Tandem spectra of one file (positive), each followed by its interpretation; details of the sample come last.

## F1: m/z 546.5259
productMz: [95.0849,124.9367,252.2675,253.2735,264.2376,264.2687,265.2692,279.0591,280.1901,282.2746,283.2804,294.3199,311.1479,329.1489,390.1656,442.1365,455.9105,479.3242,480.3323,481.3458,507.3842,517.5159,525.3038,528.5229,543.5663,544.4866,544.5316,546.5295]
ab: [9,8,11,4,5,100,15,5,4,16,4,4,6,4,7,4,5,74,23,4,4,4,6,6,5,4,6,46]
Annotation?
Ion formula C36H68NO2+; adduct and structure open. tR 10.0 min.

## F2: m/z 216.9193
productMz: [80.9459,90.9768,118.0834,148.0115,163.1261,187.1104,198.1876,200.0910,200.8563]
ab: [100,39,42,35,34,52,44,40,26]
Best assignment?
Likely inorganic or metal-containing ion. A better scan would help confirm this. tR 9.9 min.

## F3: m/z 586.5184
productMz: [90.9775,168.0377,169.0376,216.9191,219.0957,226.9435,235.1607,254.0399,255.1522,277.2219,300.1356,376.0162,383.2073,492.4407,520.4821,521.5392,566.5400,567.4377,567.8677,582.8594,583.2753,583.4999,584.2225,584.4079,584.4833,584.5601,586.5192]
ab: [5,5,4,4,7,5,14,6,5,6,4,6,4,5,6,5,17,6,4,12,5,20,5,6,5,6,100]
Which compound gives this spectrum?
Ion formula probably C38H68NO3+. A better scan would help confirm this. tR 10.0 min.

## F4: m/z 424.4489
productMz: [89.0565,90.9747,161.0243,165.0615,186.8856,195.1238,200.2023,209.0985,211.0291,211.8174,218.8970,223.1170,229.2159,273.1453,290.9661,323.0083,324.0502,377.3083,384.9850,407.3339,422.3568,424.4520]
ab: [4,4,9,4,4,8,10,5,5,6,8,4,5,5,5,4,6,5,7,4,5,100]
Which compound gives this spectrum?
Ion formula probably C28H58NO+. A better scan would help confirm this. tR 10.0 min.

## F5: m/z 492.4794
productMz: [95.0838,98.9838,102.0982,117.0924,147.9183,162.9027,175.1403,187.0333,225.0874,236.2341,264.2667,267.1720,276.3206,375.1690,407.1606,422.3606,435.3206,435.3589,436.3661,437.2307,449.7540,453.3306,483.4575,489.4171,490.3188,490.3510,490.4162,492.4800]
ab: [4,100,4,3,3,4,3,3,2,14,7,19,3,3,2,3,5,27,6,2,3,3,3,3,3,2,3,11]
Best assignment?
Ion formula C32H62NO2+; adduct and structure open. A better scan would help confirm this. Much of the strong signal is not assigned to this ion. tR 9.4 min.

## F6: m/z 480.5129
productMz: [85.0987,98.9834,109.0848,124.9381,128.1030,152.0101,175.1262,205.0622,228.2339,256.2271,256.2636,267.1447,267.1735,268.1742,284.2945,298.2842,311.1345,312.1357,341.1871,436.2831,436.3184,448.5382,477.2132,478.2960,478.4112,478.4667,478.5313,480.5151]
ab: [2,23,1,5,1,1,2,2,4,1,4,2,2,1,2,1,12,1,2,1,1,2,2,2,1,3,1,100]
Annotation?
Ion formula probably C32H66NO+. A better scan would help confirm this. tR 9.6 min.

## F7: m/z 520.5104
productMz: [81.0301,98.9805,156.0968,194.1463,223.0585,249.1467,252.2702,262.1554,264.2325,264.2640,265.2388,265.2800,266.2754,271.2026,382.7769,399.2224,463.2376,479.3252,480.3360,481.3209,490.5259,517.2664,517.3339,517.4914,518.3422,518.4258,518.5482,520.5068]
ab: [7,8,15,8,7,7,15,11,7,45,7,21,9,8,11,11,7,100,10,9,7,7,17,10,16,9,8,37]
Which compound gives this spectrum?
Ion formula C34H66NO2+; adduct and structure open. A better scan would help confirm this. Much of the strong signal is not assigned to this ion. tR 9.9 min.

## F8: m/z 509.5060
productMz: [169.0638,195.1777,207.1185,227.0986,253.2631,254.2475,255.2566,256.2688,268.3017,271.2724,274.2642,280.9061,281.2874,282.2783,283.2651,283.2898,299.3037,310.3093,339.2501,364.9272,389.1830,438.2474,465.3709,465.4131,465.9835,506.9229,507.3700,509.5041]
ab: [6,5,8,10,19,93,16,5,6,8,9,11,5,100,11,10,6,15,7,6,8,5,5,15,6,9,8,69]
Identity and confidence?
Ion formula probably C32H65N2O2+. A better scan would help confirm this. tR 9.8 min.
Chance of each structure for C32H64N2O2 [M+H]+: N-[2-(tetradecanoylamino)ethyl]hexadecanamide, CCCCCCCCCCCCCCCC(=O)NCCNC(=O)CCCCCCCCCCCCC (0.11); N-[4-(tetradecanoylamino)butyl]tetradecanamide, CCCCCCCCCCCCCC(=O)NCCCCNC(=O)CCCCCCCCCCCCC (0.03); not listed (0.86)
Peak assignments: 253.2631 = C16H33N2+; 254.2475 = C16H32NO+; 271.2724 = C16H35N2O+; 282.2783 = C18H36NO+; 299.3037 = C18H39N2O+; 310.3093 = C20H40NO+; 509.5041 = C32H65N2O2+ precursor

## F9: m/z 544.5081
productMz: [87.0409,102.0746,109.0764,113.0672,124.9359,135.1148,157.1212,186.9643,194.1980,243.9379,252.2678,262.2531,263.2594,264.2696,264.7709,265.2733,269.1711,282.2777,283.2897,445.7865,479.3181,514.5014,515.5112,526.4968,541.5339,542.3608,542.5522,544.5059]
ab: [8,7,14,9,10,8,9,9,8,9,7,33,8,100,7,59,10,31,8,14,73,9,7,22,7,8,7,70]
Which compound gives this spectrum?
Ion formula probably C36H66NO2+. tR 9.5 min.

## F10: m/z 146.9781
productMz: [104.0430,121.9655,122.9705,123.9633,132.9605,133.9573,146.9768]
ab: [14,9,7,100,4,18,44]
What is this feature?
Likely inorganic or metal-containing ion. tR 9.7 min.

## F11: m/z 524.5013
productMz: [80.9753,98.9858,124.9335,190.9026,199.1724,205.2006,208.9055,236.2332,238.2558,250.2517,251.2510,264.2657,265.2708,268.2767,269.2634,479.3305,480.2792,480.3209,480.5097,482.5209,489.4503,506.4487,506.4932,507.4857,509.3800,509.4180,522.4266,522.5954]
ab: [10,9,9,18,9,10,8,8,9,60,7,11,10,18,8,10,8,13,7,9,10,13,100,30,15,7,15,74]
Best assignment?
Ion C33H66NO3+, likely [M+H]+ of C33H65NO3; structure open. tR 9.6 min.

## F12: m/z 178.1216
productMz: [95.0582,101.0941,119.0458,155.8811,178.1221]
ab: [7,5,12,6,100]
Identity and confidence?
Ion formula probably C11H16NO+. A better scan would help confirm this. tR 9.7 min.

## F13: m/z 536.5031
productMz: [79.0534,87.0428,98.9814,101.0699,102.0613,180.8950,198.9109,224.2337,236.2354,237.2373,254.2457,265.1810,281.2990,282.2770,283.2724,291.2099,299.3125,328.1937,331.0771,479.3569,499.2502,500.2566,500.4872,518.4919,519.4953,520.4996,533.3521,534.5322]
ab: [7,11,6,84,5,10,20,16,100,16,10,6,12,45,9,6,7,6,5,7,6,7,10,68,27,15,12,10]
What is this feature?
Ion C34H66NO3+, likely [M+H]+ of C34H65NO3; structure open. Class: Sphingolipids. tR 9.4 min.
Peak assignments: 79.0534 = C6H7+; 87.0428 = C4H7O2+; 236.2354 = C16H30N+; 254.2457 = C16H32NO+; 282.2770 = C18H36NO+; 518.4919 = C34H64NO2+ loss of H2O

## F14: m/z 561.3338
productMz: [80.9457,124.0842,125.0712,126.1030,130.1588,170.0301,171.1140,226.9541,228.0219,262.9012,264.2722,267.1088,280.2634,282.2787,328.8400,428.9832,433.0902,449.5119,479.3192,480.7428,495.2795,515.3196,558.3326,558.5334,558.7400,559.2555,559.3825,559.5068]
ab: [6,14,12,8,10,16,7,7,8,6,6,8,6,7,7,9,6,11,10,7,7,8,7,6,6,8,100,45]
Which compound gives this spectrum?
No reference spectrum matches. Formula: undetermined. By mass alone: 130.1588 C8H20N+, 125.0712 C6H9N2O+. tR 9.9 min.

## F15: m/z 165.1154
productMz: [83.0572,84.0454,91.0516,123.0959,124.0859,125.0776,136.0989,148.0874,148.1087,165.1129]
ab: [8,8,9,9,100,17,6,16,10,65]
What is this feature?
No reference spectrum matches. Formula: undetermined. Precursor loses NH3 to 148.0874. tR 9.5 min.

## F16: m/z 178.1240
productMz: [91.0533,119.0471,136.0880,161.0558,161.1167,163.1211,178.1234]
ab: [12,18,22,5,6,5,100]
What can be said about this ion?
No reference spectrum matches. Formula: undetermined. tR 9.6 min.

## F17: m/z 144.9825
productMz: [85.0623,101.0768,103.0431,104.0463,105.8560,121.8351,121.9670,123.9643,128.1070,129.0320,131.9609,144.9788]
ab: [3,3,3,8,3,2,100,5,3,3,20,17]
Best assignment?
Likely inorganic or metal-containing ion. tR 9.6 min.

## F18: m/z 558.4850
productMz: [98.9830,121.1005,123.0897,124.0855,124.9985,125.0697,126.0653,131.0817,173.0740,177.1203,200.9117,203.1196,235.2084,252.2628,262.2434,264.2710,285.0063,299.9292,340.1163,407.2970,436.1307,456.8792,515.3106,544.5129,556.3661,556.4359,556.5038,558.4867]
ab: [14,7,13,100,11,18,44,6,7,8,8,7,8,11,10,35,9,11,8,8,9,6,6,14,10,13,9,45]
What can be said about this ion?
Tentatively the lipid Cer 34:2;O2 (C34H65NO3, [M+Na]+). Another ion of the same compound would help confirm this. tR 9.4 min.
Peak assignments: 121.1005 = C9H13+; 558.4867 = C34H65NNaO3+ precursor

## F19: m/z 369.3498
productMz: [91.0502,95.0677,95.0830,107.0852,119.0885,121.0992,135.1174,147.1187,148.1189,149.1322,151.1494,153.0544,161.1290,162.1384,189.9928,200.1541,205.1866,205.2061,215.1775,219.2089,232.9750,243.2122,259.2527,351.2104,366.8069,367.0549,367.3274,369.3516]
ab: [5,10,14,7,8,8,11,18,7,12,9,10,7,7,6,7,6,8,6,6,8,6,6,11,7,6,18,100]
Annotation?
Ion formula C27H45+; adduct and structure open. A better scan would help confirm this. tR 9.7 min.

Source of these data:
Sample origin: Homo sapiens
MS platform: maXis
Preparation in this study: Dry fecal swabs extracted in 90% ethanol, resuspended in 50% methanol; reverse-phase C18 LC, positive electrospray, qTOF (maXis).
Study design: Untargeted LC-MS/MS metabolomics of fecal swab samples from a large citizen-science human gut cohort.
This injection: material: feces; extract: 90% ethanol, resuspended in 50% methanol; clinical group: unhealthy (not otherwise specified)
Title: AmericanGut3K dataset
MassIVE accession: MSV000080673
